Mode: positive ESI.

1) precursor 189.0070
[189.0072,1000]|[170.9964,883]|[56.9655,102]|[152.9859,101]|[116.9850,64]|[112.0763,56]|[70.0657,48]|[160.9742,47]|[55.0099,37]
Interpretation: Probably not a sample metabolite as such: calcium adduct ion, CaC5H9O5+. Confidence 0.81. It comes off at 2.8 min.

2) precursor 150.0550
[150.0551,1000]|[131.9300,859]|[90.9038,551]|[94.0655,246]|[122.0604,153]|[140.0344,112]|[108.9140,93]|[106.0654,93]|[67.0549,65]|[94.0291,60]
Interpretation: Best ion formula, uncertain: C8H8NO2+. It comes off at 3.1 min.

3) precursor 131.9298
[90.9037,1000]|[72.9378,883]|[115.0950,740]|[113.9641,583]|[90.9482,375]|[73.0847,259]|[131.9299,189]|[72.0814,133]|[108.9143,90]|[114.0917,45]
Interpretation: Likely inorganic or metal-containing ion. Confidence 0.80. It comes off at 3.8 min.

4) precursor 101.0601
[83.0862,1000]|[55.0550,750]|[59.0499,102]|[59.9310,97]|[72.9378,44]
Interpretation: Ion C5H9O2+, likely [M+H]+ of C5H8O2; structure open. It comes off at 2.9 min.

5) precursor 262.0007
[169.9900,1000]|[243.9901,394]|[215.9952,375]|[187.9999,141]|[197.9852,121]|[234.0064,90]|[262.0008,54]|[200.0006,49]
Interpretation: Mass differences fit H2O to 243.9901, CH2O2 to 215.9952, CH2O2 + H2O to 197.9852. Ranked ion formulas (unconfirmed): C6H11NNaO5P2+ 0.12. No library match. It comes off at 2.6 min.

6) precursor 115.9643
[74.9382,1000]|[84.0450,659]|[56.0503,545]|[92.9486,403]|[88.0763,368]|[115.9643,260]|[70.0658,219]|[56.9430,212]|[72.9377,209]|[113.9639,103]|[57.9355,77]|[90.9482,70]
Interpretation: Probably not a sample metabolite as such: nickel adduct ion, NiC2H4NO+. A better scan would help confirm this. Confidence 0.81. It comes off at 3.8 min.

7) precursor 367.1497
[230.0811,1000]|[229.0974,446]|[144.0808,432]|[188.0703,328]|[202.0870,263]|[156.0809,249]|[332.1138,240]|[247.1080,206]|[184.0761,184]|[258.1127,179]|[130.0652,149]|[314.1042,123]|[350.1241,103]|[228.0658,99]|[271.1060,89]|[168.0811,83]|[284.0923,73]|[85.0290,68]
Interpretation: Ion formula C17H23N2O7+; adduct and structure open. Confidence 1.00. It comes off at 3.7 min.
Peaks: 85.0290 C4H5O2+; 130.0652 C9H8N+; 144.0808 C10H10N+; 156.0809 C11H10N+; 168.0811 C12H10N+; 184.0761 C12H10NO+; 202.0870 C12H12NO2+; 229.0974 C13H13N2O2+; 247.1080 C13H15N2O3+; 258.1127 C15H16NO3+; 284.0923 C16H14NO4+; 314.1042 C17H16NO5+; 332.1138 C17H18NO6+; 350.1241 C17H20NO7+

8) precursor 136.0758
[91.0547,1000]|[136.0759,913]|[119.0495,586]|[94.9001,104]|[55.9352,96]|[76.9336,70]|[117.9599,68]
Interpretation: Best ion formula, uncertain: C8H10NO+. May be an in-source fragment. Confidence 0.83. It comes off at 2.7 min.
Peaks: 91.0547 C7H7+; 119.0495 C8H7O+; 136.0759 C8H10NO+ (precursor)

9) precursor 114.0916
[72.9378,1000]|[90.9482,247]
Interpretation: Best ion formula, uncertain: C6H12NO+. May be an in-source fragment. Some main peaks are unassigned, so the spectrum may be mixed. It comes off at 3.0 min.

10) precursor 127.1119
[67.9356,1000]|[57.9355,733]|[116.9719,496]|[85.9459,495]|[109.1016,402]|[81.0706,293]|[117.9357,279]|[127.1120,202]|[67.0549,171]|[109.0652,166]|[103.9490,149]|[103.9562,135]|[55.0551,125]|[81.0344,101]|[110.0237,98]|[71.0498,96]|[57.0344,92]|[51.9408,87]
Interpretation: Ion formula C8H15O+; adduct and structure open. Another ion of the same compound would help confirm this. Some main peaks are unassigned, so the spectrum may be mixed. It comes off at 3.0 min.

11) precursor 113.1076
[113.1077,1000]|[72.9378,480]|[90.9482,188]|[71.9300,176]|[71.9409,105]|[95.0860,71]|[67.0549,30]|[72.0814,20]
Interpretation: Best ion formula, uncertain: C6H13N2+. It comes off at 3.8 min.

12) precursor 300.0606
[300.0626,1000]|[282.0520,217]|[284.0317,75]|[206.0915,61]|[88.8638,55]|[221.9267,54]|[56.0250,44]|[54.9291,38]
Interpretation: Mass differences fit H2O to 282.0520. Ranked ion formulas (unconfirmed): C14H10N3O5+ 0.51. If right, neutral C14H9N3O5, [M+H]+. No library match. It comes off at 3.3 min.

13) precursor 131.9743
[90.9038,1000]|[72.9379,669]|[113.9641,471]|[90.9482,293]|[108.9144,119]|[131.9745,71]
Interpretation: Likely inorganic or metal-containing ion. Confidence 0.80. It comes off at 3.4 min.

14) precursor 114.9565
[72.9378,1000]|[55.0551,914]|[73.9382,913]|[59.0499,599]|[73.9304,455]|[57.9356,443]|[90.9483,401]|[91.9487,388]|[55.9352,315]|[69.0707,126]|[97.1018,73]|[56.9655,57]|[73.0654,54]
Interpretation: Likely inorganic or metal-containing ion. Confidence 0.80. It comes off at 3.0 min.

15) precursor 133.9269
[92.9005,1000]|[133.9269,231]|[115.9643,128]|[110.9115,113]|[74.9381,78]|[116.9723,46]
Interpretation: Likely inorganic or metal-containing ion. Confidence 0.80. It comes off at 3.5 min.

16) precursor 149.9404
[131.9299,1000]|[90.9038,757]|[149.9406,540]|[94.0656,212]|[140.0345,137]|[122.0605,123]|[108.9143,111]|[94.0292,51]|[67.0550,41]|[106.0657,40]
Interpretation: Likely inorganic or metal-containing ion. Confidence 0.80. It comes off at 3.0 min.

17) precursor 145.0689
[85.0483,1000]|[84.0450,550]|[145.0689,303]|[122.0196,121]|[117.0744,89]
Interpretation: Mass differences fit C2H4O2 to 85.0483. Formula: undetermined. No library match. It comes off at 3.8 min.

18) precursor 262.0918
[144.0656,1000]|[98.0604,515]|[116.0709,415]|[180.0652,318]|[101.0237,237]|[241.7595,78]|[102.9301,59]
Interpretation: [M+H]+ of C10H15NO7, probably 2-(3-carboxypropanoylamino)hexanedioic acid, O=C(O)CCCC(NC(=O)CCC(=O)O)C(=O)O. Likely class: Carboxylic acids and derivatives. Confidence 0.73. It comes off at 3.7 min.
Peaks: 98.0604 C5H8NO+; 101.0237 C4H5O3+ (*C(=O)CCC(=O)O); 116.0709 C5H10NO2+; 144.0656 C6H10NO3+
Chance of each structure for C10H15NO7 [M+H]+: 2-(3-carboxypropanoylamino)hexanedioic acid, O=C(O)CCCC(NC(=O)CCC(=O)O)C(=O)O, p=73%; none of these, p=27%

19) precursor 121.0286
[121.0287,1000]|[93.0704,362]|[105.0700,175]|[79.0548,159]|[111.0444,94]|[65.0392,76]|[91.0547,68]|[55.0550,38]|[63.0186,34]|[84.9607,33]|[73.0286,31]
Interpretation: Ion formula C7H5O2+; adduct and structure open. It comes off at 3.5 min.

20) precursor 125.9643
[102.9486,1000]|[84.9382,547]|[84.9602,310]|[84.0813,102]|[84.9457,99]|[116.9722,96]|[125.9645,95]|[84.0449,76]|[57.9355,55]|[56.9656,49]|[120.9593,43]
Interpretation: Likely inorganic or metal-containing ion. Confidence 0.80. It comes off at 2.6 min.

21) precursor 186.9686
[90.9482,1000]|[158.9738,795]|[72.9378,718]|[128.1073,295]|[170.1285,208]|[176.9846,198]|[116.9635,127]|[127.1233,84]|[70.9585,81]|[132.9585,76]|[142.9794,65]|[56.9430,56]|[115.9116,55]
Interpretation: Likely inorganic or metal-containing ion. Confidence 0.65. It comes off at 2.8 min.

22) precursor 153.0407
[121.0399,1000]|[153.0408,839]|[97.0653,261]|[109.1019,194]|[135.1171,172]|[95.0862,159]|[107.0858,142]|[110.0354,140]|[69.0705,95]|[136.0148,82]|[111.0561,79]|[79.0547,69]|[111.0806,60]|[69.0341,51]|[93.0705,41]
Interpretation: Best ion formula, uncertain: C5H5N4O2+. It comes off at 3.6 min.

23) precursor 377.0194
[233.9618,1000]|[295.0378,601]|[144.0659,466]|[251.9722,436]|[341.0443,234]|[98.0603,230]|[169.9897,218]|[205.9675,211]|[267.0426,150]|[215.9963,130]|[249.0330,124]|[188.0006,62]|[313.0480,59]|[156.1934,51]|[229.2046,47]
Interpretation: Mass differences fit HCl to 341.0443. Low-mass fragments fit 144.0659 C6H10NO3+, 98.0603 C5H8NO+. Formula: undetermined. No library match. It comes off at 2.6 min.

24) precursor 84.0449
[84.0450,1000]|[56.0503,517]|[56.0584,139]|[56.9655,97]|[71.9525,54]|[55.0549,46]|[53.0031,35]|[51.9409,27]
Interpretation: Mass differences fit CO to 56.0503. Formula: undetermined. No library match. It comes off at 3.3 min.

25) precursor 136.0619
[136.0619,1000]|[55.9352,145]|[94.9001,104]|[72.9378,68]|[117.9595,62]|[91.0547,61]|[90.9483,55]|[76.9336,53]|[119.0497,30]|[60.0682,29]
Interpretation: Best ion formula, uncertain: C5H6N5+. The call may need more than this one scan. It comes off at 3.1 min.

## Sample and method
Sample origin: Caenorhabditis elegans
MS platform: Q Exactive HF
Study design: Comparative metabolomics of C. elegans mutants lacking lysosome-related organelles (glo-1) or carboxylesterases (cest genes) against wild type, to find which modular ascarosides and glucosides depend on them. Worm body (endo) and spent medium (exo) extracts were analysed.
Method: MS2 acquisition: top5
Genotype: glo-1 null mutant
Material: worm body (endo-metabolome)
Title: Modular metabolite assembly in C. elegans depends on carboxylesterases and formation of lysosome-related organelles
